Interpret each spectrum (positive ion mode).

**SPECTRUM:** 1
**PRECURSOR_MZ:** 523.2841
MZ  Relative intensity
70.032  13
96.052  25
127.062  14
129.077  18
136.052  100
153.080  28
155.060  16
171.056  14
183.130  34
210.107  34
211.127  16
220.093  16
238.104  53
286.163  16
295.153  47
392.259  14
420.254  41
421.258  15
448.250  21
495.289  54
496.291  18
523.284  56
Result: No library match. No formula scored well. Mass differences fit CO to 495.289, C2H5NO2 to 448.250. tR 132 s.

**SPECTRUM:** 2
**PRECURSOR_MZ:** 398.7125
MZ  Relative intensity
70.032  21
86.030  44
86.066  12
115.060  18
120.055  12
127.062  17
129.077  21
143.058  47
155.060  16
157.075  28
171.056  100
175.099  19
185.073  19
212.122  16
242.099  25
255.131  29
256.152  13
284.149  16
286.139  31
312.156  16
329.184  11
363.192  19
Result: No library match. No formula scored well. tR 135 s.

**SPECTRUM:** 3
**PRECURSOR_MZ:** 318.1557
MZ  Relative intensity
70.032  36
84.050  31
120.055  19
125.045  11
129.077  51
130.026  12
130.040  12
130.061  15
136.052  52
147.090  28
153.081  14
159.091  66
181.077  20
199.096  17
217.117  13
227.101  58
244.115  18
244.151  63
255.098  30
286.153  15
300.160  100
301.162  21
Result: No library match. No formula scored well. Fragments with one fitting formula: 159.091 C10H11N2+, 130.040 C7H4N3+. tR 135 s.

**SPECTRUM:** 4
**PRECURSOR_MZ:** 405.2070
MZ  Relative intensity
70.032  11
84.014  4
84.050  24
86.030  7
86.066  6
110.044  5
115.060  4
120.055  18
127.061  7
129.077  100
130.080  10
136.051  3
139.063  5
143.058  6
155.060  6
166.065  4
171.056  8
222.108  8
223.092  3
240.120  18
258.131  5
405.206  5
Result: Likely magnesium adduct ion: MgC14H34N2O8Na+. Confidence 0.58. tR 137 s.

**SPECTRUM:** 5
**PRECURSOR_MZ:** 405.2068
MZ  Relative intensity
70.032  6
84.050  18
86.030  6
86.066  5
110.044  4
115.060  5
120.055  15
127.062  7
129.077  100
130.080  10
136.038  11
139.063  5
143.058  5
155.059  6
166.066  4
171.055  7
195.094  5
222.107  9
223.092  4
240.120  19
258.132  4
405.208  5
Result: Likely magnesium adduct ion: MgC14H34N2O8Na+. Confidence 0.58. tR 139 s.

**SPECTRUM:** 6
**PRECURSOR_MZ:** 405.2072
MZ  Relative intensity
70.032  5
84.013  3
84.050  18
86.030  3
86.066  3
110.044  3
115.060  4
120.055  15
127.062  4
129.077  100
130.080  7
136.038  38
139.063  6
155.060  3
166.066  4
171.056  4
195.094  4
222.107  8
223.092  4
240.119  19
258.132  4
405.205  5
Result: Likely magnesium adduct ion: MgC14H34N2O8Na+. Confidence 0.58. tR 142 s.

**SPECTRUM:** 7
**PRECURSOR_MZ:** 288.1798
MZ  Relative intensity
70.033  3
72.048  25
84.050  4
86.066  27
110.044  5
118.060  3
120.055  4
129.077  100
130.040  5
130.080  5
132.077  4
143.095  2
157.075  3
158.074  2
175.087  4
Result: Likely magnesium adduct ion: MgC13H28O5+. Confidence 0.64. tR 142 s.

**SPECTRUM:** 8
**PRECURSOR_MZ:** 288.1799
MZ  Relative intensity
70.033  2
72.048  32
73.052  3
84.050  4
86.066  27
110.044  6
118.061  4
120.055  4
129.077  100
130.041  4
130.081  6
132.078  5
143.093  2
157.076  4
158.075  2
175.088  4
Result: Likely magnesium adduct ion: MgC13H28O5+. Confidence 0.64. tR 143 s.

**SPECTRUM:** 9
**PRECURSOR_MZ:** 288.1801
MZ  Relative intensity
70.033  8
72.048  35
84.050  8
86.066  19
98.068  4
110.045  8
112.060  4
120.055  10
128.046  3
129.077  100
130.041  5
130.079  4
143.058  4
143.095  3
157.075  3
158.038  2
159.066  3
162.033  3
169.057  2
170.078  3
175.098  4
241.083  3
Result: Likely magnesium adduct ion: MgC13H28O5+. Confidence 0.64. tR 145 s.

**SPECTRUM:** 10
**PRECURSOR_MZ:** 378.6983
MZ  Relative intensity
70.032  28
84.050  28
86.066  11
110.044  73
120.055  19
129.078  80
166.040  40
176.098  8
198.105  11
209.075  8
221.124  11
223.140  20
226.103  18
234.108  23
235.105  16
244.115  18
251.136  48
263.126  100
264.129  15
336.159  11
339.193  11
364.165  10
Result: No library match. No formula scored well. tR 157 s.

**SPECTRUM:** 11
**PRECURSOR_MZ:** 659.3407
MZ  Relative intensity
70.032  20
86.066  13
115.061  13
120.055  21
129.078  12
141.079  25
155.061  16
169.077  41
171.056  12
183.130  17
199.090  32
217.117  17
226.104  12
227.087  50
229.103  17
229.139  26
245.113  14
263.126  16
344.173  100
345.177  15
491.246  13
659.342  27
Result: Best ion formula, uncertain: C32H47N6O9+. The call may need more than this one scan. Confidence 0.74. tR 183 s.
Candidates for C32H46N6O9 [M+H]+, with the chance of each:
  CC(N)C(=O)N1CCCC1C(=O)NC(Cc1ccccc1)C(=O)N1CCCC1C(=O)NC(CCC(=O)O)C(=O)NC(C(=O)O)C(C)C (in silico) 0.15
  none of these 0.85
Annotated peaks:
  659.342 precursor
  491.246 C19H35N6O9+
  245.113 C10H17N2O5+
  229.103 C6H17N2O7+
  227.087 C6H15N2O7+
  226.104 C6H16N3O6+
  155.061 C10H7N2+
  129.078 C4H9N4O+
  120.055 C6H6N3+

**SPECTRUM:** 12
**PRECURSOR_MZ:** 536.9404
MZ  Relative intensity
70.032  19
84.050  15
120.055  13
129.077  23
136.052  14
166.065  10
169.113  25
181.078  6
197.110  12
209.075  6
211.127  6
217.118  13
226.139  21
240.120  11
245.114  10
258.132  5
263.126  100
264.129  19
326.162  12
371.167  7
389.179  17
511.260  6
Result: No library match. No formula scored well. Fragments with one fitting formula: 166.065 C12H8N+, 120.055 C6H6N3+. tR 188 s.

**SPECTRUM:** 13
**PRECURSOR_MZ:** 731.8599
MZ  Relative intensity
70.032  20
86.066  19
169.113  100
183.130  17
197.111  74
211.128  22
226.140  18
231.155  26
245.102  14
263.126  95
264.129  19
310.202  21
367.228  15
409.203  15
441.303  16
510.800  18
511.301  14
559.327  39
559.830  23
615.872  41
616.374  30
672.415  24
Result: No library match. No formula scored well. tR 214 s.

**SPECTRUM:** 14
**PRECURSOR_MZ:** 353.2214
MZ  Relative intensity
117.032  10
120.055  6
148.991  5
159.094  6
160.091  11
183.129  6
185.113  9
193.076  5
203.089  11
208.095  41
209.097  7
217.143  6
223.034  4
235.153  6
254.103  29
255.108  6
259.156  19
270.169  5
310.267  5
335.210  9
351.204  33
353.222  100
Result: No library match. No formula scored well. Mass differences fit H2O to 335.210. tR 246 s.

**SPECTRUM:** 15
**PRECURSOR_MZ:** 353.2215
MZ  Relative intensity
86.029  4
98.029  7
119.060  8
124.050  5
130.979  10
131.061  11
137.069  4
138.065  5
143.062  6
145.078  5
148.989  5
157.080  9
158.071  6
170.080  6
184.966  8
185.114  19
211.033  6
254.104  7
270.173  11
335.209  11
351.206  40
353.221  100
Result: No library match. No formula scored well. Fragments with one fitting formula: 124.050 C5H6N3O+, 119.060 C7H7N2+. tR 248 s.

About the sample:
Species named by the depositors: Skin microbe isolates
MS platform: impact HD
Sample: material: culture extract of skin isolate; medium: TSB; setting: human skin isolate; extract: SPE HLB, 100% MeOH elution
Dataset: Human Skin Microbiome Isolates
Accession: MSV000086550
